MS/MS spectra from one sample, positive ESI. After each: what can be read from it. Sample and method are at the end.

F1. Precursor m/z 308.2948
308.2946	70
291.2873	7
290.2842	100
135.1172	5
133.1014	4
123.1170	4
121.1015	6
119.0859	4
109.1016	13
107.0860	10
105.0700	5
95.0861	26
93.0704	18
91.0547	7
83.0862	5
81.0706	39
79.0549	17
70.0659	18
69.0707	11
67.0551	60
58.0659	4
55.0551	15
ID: Tentatively the lipid SPB 20:3;O (C20H37NO, [M+H]+). CE 27.5.
Peak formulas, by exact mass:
55.0551 C4H7+
67.0551 C5H7+
69.0707 C5H9+
70.0659 C4H8N+
79.0549 C6H7+
81.0706 C6H9+
83.0862 C6H11+
91.0547 C7H7+
93.0704 C7H9+
95.0861 C7H11+
105.0700 C8H9+
107.0860 C8H11+
109.1016 C8H13+
119.0859 C9H11+
121.1015 C9H13+
133.1014 C10H13+
135.1172 C10H15+
290.2842 C20H36N+ (loss of H2O)
308.2946 C20H38NO+ precursor

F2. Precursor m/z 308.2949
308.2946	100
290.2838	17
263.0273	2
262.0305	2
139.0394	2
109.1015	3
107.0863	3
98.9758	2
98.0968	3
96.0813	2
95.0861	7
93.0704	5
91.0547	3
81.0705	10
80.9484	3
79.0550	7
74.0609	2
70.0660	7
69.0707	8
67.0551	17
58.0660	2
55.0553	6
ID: C20H38NO+; most likely C20H37NO as [M+H]+. No structure assigned. CE 27.5.
Peak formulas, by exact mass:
55.0553 C4H7+
58.0660 C3H8N+
67.0551 C5H7+
69.0707 C5H9+
70.0660 C4H8N+
74.0609 C3H8NO+
79.0550 C6H7+
81.0705 C6H9+
91.0547 C7H7+
93.0704 C7H9+
95.0861 C7H11+
96.0813 C6H10N+
98.0968 C6H12N+
107.0863 C8H11+
109.1015 C8H13+
290.2838 C20H36N+ (loss of H2O)
308.2946 C20H38NO+ precursor

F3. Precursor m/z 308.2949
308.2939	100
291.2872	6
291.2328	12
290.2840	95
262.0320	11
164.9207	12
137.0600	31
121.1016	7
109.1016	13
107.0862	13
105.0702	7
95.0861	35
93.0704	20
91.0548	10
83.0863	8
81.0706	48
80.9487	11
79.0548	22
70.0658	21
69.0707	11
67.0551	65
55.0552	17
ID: C20H38NO+; most likely C20H37NO as [M+H]+. No structure assigned. CE 27.5.
Peak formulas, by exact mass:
55.0552 C4H7+
67.0551 C5H7+
69.0707 C5H9+
70.0658 C4H8N+
79.0548 C6H7+
81.0706 C6H9+
83.0863 C6H11+
91.0548 C7H7+
93.0704 C7H9+
95.0861 C7H11+
105.0702 C8H9+
107.0862 C8H11+
109.1016 C8H13+
121.1016 C9H13+
290.2840 C20H36N+ (loss of H2O)
308.2939 C20H38NO+ precursor

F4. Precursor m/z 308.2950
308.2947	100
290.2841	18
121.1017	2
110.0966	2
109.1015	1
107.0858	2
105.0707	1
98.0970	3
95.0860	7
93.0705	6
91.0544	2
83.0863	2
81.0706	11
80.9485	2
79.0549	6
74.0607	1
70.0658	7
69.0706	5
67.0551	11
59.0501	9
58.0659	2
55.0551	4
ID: C20H38NO+; most likely C20H37NO as [M+H]+. No structure assigned. CE 27.5.
Peak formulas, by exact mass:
55.0551 C4H7+
58.0659 C3H8N+
59.0501 C3H7O+
67.0551 C5H7+
69.0706 C5H9+
70.0658 C4H8N+
74.0607 C3H8NO+
79.0549 C6H7+
81.0706 C6H9+
83.0863 C6H11+
91.0544 C7H7+
93.0705 C7H9+
95.0860 C7H11+
98.0970 C6H12N+
105.0707 C8H9+
107.0858 C8H11+
109.1015 C8H13+
110.0966 C7H12N+
121.1017 C9H13+
290.2841 C20H36N+ (loss of H2O)
308.2947 C20H38NO+ precursor

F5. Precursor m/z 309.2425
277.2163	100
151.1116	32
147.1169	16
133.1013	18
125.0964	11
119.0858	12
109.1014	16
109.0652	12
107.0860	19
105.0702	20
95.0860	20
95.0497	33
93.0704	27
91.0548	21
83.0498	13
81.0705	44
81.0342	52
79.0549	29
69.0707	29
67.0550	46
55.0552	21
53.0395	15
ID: Tentatively the lipid FA 18:3;O methyl ester (C19H32O3, [M+H]+). CE 27.5.
Peak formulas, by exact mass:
53.0395 C4H5+
55.0552 C4H7+
67.0550 C5H7+
69.0707 C5H9+
79.0549 C6H7+
81.0342 C5H5O+
81.0705 C6H9+
83.0498 C5H7O+
91.0548 C7H7+
93.0704 C7H9+
95.0497 C6H7O+
95.0860 C7H11+
105.0702 C8H9+
107.0860 C8H11+
109.0652 C7H9O+
109.1014 C8H13+
119.0858 C9H11+
125.0964 C8H13O+
133.1013 C10H13+
147.1169 C11H15+
151.1116 C10H15O+
277.2163 C18H29O2+ (loss of CH4O)

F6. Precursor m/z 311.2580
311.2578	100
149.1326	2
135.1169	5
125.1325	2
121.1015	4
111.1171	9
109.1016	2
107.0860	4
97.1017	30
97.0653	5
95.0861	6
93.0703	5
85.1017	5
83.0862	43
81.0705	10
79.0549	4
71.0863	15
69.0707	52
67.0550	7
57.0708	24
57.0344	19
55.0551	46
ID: Tentatively the lipid MG 16:1 (C19H36O4, [M+H-H2O]+). CE 27.5.
Peak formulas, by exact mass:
55.0551 C4H7+
57.0344 C3H5O+
57.0708 C4H9+
67.0550 C5H7+
69.0707 C5H9+
71.0863 C5H11+
79.0549 C6H7+
81.0705 C6H9+
83.0862 C6H11+
85.1017 C6H13+
93.0703 C7H9+
95.0861 C7H11+
97.0653 C6H9O+
97.1017 C7H13+
107.0860 C8H11+
109.1016 C8H13+
111.1171 C8H15+
121.1015 C9H13+
125.1325 C9H17+
135.1169 C10H15+
149.1326 C11H17+
311.2578 C19H35O3+ precursor

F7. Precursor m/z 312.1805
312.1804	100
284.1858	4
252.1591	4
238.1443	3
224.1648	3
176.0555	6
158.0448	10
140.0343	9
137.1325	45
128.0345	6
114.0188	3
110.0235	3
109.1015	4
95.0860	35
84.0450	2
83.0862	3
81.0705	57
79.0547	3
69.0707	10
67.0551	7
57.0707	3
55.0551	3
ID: C16H26NO5+; most likely C16H25NO5 as [M+H]+. No structure assigned. CE 27.5.
Peak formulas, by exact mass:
55.0551 C4H7+
57.0707 C4H9+
67.0551 C5H7+
69.0707 C5H9+
79.0547 C6H7+
81.0705 C6H9+
83.0862 C6H11+
84.0450 C4H6NO+
95.0860 C7H11+
109.1015 C8H13+
110.0235 C5H4NO2+
114.0188 C4H4NO3+
128.0345 C5H6NO3+
137.1325 C10H17+
140.0343 C6H6NO3+
158.0448 C6H8NO4+
176.0555 C6H10NO5+
224.1648 C13H22NO2+ (loss of C3H4O3)
238.1443 C13H20NO3+ (loss of C3H6O2)
252.1591 C14H22NO3+ (loss of C2H4O2)
284.1858 C15H26NO4+ (loss of CO)
312.1804 C16H26NO5+ precursor

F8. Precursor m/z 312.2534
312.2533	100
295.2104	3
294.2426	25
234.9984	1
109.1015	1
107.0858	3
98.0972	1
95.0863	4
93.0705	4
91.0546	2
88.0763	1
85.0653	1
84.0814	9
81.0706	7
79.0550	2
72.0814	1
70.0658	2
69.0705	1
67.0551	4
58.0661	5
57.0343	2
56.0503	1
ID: C18H34NO3+; most likely C18H33NO3 as [M+H]+. No structure assigned. CE 27.5.
Peak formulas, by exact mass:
56.0503 C3H6N+
57.0343 C3H5O+
58.0661 C3H8N+
67.0551 C5H7+
69.0705 C5H9+
70.0658 C4H8N+
72.0814 C4H10N+
79.0550 C6H7+
81.0706 C6H9+
84.0814 C5H10N+
85.0653 C5H9O+
88.0763 C4H10NO+
91.0546 C7H7+
93.0705 C7H9+
95.0863 C7H11+
98.0972 C6H12N+
107.0858 C8H11+
109.1015 C8H13+
294.2426 C18H32NO2+ (loss of H2O)
312.2533 C18H34NO3+ precursor

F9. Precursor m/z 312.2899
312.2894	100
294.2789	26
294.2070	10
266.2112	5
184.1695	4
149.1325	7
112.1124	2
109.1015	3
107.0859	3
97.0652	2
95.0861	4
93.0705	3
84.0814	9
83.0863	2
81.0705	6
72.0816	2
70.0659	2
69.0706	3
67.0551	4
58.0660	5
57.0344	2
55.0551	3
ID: C19H38NO2+; most likely C19H37NO2 as [M+H]+. No structure assigned. CE 27.5.
Possible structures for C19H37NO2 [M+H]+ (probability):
11% CC(=O)CCCCCCCCCCC1CCC(O)C(C)N1C
5% CCC(=O)CCCCCCCCCC1CCC(O)C(C)N1C (in silico)
84% not listed
Peak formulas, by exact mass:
55.0551 C4H7+
57.0344 C3H5O+
58.0660 C3H8N+
67.0551 C5H7+
69.0706 C5H9+
70.0659 C4H8N+
72.0816 C4H10N+
81.0705 C6H9+
83.0863 C6H11+
84.0814 C5H10N+
93.0705 C7H9+
95.0861 C7H11+
97.0652 C6H9O+
107.0859 C8H11+
109.1015 C8H13+
112.1124 C7H14N+
149.1325 C11H17+
184.1695 C11H22NO+
294.2789 C19H36NO+ (loss of H2O)
312.2894 C19H38NO2+ precursor

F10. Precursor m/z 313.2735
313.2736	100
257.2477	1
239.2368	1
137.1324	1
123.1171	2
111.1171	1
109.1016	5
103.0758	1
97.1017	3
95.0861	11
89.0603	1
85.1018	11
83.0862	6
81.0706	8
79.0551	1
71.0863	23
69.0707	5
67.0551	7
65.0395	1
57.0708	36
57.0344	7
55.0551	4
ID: Likely the lipid MG 16:0 (C19H38O4, [M+H-H2O]+). CE 27.5.
Peak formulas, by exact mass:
55.0551 C4H7+
57.0344 C3H5O+
57.0708 C4H9+
67.0551 C5H7+
69.0707 C5H9+
71.0863 C5H11+
81.0706 C6H9+
83.0862 C6H11+
85.1018 C6H13+
95.0861 C7H11+
97.1017 C7H13+
109.1016 C8H13+
123.1171 C9H15+
313.2736 C19H37O3+ precursor

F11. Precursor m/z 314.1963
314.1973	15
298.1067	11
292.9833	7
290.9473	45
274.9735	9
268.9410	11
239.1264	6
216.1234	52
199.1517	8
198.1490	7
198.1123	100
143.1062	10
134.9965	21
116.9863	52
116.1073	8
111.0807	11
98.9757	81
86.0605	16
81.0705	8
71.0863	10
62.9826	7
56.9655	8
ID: C16H28NO5+; most likely C16H27NO5 as [M+H]+. No structure assigned. CE 27.5.

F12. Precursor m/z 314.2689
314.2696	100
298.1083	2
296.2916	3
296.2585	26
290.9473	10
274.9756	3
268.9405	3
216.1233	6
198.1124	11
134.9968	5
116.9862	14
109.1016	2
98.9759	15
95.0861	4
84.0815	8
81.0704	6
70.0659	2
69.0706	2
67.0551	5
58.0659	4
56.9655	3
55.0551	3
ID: Composition C18H36NO3+; not identified further. CE 27.5.

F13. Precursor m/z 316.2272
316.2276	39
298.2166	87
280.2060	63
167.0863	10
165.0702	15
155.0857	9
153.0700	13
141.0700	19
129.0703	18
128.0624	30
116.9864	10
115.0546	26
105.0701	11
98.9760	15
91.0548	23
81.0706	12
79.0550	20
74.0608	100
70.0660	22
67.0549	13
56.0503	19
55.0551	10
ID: C20H30NO2+; most likely C20H29NO2 as [M+H]+. No structure assigned. CE 27.5.
Peak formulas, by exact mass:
55.0551 C4H7+
56.0503 C3H6N+
67.0549 C5H7+
70.0660 C4H8N+
74.0608 C3H8NO+
79.0550 C6H7+
81.0706 C6H9+
91.0548 C7H7+
105.0701 C8H9+
115.0546 C9H7+
128.0624 C10H8+•
129.0703 C10H9+
141.0700 C11H9+
153.0700 C12H9+
155.0857 C12H11+
165.0702 C13H9+
167.0863 C13H11+
280.2060 C20H26N+ (loss of 2 H2O)
298.2166 C20H28NO+ (loss of H2O)
316.2276 C20H30NO2+ precursor

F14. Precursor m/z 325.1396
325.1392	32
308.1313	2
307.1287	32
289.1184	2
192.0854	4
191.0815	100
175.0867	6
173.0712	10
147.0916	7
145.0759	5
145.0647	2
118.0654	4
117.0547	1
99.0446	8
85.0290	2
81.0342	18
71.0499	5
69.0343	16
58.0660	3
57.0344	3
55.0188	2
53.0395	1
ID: Likely Quinoxalinedione + 2Methyl +, Cc1cc2[nH]c(=O)c(=O)n(CC(O)C(O)C(O)CO)c2cc1C (C15H20N2O6, [M+H]+). CE 27.5.
Possible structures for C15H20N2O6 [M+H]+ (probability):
83% Quinoxalinedione + 2Methyl +, Cc1cc2[nH]c(=O)c(=O)n(CC(O)C(O)C(O)CO)c2cc1C
17% not listed
Peak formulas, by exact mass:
69.0343 C4H5O+
71.0499 C4H7O+
81.0342 C5H5O+
99.0446 C5H7O2+
118.0654 C8H8N+
145.0759 C9H9N2+
147.0916 C9H11N2+
173.0712 C10H9N2O+
175.0867 C10H11N2O+
191.0815 C10H11N2O2+ (piece *n1c(=O)c(=O)[nH]c2cc(C)c(C)cc21)
307.1287 C15H19N2O5+ (loss of H2O)
325.1392 C15H21N2O6+ precursor

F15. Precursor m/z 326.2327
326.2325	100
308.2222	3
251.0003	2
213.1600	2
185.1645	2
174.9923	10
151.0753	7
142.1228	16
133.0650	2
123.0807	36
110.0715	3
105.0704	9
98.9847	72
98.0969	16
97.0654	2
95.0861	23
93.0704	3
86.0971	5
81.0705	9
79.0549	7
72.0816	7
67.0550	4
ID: C18H32NO4+; most likely C18H31NO4 as [M+H]+. No structure assigned. CE 27.5.
Possible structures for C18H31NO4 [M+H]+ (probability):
17% Bisoprolol, CC(C)NCC(O)COc1ccc(COCCOC(C)C)cc1
83% not listed
Peak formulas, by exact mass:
67.0550 C5H7+
72.0816 C4H10N+
79.0549 C6H7+
81.0705 C6H9+
86.0971 C5H12N+
93.0704 C7H9+
95.0861 C7H11+
98.0969 C6H12N+
105.0704 C8H9+
123.0807 C8H11O+
142.1228 C8H16NO+
151.0753 C9H11O2+
308.2222 C18H30NO3+ (loss of H2O)
326.2325 C18H32NO4+ precursor

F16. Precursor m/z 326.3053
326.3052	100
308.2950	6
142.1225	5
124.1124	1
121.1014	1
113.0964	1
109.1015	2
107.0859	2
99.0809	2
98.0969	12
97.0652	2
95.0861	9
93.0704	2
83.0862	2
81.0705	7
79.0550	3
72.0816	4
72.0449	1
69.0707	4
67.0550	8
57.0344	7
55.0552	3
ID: C20H40NO2+; most likely C20H39NO2 as [M+H]+. No structure assigned. CE 27.5.
Peak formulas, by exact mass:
55.0552 C4H7+
57.0344 C3H5O+
67.0550 C5H7+
69.0707 C5H9+
72.0449 C3H6NO+
72.0816 C4H10N+
79.0550 C6H7+
81.0705 C6H9+
83.0862 C6H11+
93.0704 C7H9+
95.0861 C7H11+
97.0652 C6H9O+
98.0969 C6H12N+
99.0809 C6H11O+
107.0859 C8H11+
109.1015 C8H13+
113.0964 C7H13O+
121.1014 C9H13+
124.1124 C8H14N+
142.1225 C8H16NO+
308.2950 C20H38NO+ (loss of H2O)
326.3052 C20H40NO2+ precursor

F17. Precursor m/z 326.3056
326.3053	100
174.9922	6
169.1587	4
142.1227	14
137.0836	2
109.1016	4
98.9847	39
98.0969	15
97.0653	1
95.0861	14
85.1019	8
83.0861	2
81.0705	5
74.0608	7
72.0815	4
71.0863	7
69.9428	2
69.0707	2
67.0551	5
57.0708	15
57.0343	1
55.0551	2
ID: Tentative composition C20H40NO2+. CE 27.5.
Peak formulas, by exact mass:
55.0551 C4H7+
57.0708 C4H9+
67.0551 C5H7+
69.0707 C5H9+
71.0863 C5H11+
72.0815 C4H10N+
74.0608 C3H8NO+
81.0705 C6H9+
83.0861 C6H11+
85.1019 C6H13+
95.0861 C7H11+
98.0969 C6H12N+
109.1016 C8H13+
142.1227 C8H16NO+
169.1587 C11H21O+
326.3053 C20H40NO2+ precursor

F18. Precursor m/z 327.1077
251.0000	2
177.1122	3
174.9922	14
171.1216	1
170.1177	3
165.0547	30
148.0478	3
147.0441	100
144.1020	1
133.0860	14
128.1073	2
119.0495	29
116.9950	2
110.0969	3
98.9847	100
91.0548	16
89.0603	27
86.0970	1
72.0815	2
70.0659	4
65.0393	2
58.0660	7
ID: Composition C15H19O8+; not identified further. CE 27.5.
Peak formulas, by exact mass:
89.0603 C4H9O2+
91.0548 C7H7+
119.0495 C8H7O+
133.0860 C6H13O3+
147.0441 C9H7O2+
165.0547 C9H9O3+

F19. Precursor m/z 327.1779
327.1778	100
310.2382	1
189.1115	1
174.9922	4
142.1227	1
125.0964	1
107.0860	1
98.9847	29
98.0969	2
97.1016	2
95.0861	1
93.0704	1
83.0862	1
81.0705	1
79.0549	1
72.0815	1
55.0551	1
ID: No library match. Candidate ion formulas, none certain: C15H28NaO6+ (55% of fragment height). Low-mass fragments fit 142.1227 C8H16NO+, 98.0969 C6H12N+, 97.1016 C7H13+. CE 27.5.

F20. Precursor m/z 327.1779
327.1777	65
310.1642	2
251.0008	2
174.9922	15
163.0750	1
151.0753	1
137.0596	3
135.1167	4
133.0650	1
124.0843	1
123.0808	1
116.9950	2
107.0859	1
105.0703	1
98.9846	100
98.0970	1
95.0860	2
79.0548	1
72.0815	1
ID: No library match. Candidate ion formulas, none certain: C15H28NaO6+ (67% of fragment height). CE 27.5.

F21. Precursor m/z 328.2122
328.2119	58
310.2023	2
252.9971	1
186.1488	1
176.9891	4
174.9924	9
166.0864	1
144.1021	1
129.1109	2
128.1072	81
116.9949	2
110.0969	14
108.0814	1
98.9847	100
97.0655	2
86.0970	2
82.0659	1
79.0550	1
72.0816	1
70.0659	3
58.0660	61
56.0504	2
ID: Tentative composition C17H30NO5+. CE 27.5.
Peak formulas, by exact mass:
58.0660 C3H8N+
110.0969 C7H12N+
128.1072 C7H14NO+
328.2119 C17H30NO5+ precursor

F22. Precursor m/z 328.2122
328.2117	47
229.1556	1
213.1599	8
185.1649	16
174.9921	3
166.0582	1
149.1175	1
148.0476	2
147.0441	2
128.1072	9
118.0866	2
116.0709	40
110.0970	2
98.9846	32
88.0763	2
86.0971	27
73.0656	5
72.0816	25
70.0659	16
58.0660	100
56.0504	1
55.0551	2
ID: Tentative composition C17H30NO5+. CE 27.5.
Peak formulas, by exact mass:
58.0660 C3H8N+
70.0659 C4H8N+
72.0816 C4H10N+
73.0656 C4H9O+
86.0971 C5H12N+
116.0709 C5H10NO2+
128.1072 C7H14NO+
328.2117 C17H30NO5+ precursor

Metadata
Species named by the depositors: Pinellia ternata
Acquired on: Q Exactive
Study: Reference metabolome of Pinellia ternata, several tissues, redundant spectra removed
